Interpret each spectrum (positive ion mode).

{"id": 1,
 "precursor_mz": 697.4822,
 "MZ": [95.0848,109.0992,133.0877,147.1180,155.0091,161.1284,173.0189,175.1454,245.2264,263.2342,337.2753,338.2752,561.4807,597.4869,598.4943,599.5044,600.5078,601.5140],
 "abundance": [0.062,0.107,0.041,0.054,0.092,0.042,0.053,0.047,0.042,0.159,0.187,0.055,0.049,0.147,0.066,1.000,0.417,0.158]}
Best ion formula, uncertain: C39H70O8P+. This scan alone may not settle the call. Elutes at 8.4 min.

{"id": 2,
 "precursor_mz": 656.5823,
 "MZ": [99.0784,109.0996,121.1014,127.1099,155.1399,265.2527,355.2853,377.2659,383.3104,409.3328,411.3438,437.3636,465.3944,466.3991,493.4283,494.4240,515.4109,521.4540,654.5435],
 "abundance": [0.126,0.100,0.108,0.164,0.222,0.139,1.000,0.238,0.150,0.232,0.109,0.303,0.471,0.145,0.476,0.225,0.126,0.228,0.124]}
The ion is C39H78NO6+. Much of the strong signal is not assigned to this ion. Elutes at 9.8 min.

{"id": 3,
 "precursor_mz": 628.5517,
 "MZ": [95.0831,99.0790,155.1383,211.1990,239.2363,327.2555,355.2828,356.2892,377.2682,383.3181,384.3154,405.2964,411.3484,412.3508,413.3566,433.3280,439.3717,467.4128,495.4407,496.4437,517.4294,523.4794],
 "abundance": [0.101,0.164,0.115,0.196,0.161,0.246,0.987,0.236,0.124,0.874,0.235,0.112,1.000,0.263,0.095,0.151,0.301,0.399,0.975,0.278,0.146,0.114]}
The ion is C37H74NO6+. This scan alone may not settle the call. Elutes at 9.9 min.

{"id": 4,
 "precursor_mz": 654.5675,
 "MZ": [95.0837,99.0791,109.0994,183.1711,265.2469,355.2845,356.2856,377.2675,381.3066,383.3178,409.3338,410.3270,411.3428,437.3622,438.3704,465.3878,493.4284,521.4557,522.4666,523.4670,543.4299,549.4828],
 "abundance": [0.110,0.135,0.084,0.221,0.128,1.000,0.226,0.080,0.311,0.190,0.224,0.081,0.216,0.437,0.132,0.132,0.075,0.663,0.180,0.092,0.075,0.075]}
The ion is C39H76NO6+. Class: Glycerolipids. This scan alone may not settle the call. Elutes at 10.4 min.

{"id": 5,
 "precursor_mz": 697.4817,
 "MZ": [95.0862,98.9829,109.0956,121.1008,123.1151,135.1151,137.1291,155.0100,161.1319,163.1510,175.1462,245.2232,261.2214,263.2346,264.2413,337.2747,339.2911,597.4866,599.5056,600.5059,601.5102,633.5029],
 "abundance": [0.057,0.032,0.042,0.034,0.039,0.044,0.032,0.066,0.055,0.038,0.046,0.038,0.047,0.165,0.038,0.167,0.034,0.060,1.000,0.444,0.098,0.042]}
The ion is C39H70O8P+. Elutes at 9.8 min.

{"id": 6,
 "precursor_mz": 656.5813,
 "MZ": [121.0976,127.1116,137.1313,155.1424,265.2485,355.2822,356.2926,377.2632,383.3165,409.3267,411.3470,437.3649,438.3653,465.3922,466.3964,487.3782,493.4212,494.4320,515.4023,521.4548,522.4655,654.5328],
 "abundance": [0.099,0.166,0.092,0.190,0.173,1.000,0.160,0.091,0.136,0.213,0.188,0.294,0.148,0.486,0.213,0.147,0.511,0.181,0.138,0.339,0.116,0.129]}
Likely formula C39H74O6 ([M+NH4]+, ion C39H78NO6+). Elutes at 9.8 min.

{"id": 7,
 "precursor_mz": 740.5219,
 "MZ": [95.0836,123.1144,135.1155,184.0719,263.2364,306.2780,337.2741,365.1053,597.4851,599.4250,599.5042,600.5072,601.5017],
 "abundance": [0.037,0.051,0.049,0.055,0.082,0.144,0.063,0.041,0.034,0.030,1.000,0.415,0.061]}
Fragment formulas: 306.2780 C20H36NO+, 184.0719 C5H15NO4P+, 135.1155 C10H15+. The ion is C41H75NO8P+. Elutes at 8.5 min.

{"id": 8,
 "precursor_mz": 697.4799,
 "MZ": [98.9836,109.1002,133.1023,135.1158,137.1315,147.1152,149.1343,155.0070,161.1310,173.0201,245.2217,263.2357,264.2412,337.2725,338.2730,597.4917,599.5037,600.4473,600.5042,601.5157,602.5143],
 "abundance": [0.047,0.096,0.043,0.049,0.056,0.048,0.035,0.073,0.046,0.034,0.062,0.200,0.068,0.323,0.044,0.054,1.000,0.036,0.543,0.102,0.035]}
Peaks explained: 601.5157 C39H69O4+, 597.4917 C36H70O4P+, 337.2725 C21H37O3+, 263.2357 C18H31O+, 137.1315 C10H17+, 109.1002 C8H13+. The ion is C39H70O8P+. Class: Glycerophospholipids. Elutes at 9.3 min.

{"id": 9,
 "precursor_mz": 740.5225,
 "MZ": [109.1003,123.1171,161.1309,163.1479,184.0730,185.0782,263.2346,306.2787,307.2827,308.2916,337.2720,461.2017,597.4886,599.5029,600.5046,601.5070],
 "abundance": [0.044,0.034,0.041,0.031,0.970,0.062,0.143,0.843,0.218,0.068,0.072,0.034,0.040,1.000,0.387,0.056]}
The ion is C41H75NO8P+. Elutes at 9.1 min.

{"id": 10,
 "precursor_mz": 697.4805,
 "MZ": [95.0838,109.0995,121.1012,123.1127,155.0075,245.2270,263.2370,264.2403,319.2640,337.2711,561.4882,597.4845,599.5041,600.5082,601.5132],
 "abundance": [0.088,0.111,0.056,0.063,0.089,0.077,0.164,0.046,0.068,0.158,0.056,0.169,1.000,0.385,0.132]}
Best ion formula, uncertain: C39H70O8P+. This scan alone may not settle the call. Elutes at 8.4 min.

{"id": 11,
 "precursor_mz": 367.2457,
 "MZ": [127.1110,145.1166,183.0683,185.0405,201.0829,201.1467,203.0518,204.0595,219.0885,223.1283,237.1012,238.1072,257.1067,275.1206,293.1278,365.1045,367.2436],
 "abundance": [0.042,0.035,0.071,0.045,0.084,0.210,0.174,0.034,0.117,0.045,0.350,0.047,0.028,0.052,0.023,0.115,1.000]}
The ion is C19H36NaO5+. Elutes at 8.2 min.

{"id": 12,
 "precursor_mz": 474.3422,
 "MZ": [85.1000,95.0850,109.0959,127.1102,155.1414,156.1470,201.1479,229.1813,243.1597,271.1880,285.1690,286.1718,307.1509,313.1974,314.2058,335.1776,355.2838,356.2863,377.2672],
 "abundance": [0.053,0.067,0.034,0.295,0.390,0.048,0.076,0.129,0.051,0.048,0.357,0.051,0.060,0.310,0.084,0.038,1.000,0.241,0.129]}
Small ions: 95.0850 C7H11+, 85.1000 C6H13+. Elutes at 9.2 min.

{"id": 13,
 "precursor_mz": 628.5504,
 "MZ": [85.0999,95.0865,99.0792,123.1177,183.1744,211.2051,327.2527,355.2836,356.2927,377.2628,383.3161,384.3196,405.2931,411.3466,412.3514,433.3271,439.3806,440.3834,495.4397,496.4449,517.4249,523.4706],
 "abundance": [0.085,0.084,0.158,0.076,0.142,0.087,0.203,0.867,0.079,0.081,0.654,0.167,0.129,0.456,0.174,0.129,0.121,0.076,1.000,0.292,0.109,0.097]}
Best ion formula, uncertain: C37H74NO6+. This ion alone may not settle the call. Elutes at 10.1 min.

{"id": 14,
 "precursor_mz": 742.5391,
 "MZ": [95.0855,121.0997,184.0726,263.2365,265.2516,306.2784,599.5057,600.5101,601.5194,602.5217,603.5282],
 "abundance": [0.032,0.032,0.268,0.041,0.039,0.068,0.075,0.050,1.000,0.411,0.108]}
The ion is C41H77NO8P+. Elutes at 10.0 min.

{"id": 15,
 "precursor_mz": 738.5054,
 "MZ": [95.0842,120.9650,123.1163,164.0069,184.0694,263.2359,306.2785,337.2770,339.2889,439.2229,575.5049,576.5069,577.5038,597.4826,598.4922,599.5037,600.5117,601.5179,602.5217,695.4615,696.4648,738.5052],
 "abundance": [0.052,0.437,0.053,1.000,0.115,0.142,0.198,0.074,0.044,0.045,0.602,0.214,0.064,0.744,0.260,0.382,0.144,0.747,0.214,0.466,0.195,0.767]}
Losses from the precursor: C2H8NO4P to 597.4826. Small ions: 123.1163 C9H15+, 95.0842 C7H11+. Elutes at 9.3 min.

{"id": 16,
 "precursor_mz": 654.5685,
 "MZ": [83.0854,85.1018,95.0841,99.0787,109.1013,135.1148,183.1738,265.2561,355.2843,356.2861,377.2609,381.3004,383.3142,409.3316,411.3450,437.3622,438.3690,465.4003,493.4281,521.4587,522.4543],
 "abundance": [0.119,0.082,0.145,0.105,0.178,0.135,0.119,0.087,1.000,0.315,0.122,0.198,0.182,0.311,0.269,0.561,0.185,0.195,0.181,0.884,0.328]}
Best ion formula, uncertain: C39H76NO6+. This scan alone may not settle the call. Elutes at 10.3 min.

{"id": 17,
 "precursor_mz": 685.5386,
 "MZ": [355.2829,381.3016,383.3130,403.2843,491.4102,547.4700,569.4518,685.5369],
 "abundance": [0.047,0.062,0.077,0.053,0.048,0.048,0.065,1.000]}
Best ion formula, uncertain: C43H73O6+. Elutes at 10.4 min.

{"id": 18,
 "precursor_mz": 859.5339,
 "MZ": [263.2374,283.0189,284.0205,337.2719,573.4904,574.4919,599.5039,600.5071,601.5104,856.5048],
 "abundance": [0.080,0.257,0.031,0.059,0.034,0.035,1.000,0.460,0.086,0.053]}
The ion is C45H80O13P+. Elutes at 8.3 min.

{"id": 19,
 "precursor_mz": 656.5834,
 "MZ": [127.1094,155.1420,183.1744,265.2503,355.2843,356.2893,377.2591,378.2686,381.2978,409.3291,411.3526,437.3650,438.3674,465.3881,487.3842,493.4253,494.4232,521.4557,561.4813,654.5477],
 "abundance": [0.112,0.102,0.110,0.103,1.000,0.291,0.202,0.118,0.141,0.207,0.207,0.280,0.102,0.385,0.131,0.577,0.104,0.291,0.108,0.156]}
Main product ions: 561.4813 C36H65O4+, 265.2503 C18H33O+, 155.1420 C10H19O+, 127.1094 C8H15O+. The ion is C39H78NO6+. Much of the strong signal is not assigned to this ion. Elutes at 9.9 min.

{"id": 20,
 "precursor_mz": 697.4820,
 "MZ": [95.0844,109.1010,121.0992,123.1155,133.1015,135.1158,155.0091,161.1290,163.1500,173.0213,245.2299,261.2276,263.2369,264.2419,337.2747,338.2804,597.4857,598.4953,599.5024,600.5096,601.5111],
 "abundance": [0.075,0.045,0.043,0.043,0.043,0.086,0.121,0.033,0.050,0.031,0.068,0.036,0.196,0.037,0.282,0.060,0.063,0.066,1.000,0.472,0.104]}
Losses from the precursor: H3PO4 to 599.5024. Best ion formula, uncertain: C39H70O8P+. This ion alone may not settle the call. Elutes at 8.7 min.

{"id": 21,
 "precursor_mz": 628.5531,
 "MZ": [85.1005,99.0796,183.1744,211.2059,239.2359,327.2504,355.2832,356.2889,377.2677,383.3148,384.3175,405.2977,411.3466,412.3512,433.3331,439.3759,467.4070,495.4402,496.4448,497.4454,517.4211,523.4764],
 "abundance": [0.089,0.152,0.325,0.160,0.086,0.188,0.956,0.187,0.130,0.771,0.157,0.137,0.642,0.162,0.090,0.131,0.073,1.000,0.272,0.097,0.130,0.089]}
Fragment formulas: 355.2832 C21H39O4+, 327.2504 C19H35O4+, 99.0796 C6H11O+. The ion is C37H74NO6+. Elutes at 10.1 min.

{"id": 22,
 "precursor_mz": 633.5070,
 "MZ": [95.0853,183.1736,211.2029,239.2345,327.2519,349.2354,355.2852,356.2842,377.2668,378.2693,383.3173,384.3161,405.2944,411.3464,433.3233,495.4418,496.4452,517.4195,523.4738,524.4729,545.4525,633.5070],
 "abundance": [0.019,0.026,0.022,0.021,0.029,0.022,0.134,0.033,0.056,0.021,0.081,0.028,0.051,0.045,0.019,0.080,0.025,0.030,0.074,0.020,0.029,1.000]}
Small ions: 95.0853 C7H11+. Elutes at 10.3 min.

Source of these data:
Source given for the study: food metagenome
Mass spectrometer: maXis
Setting: solid material, frozen
Extract: ethanol-water (19:1)
Method: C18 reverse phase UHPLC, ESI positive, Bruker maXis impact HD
Food category: food_source_plant
Material: Hard_candy
Study: GFOP - Food - Beverage - Data set 1
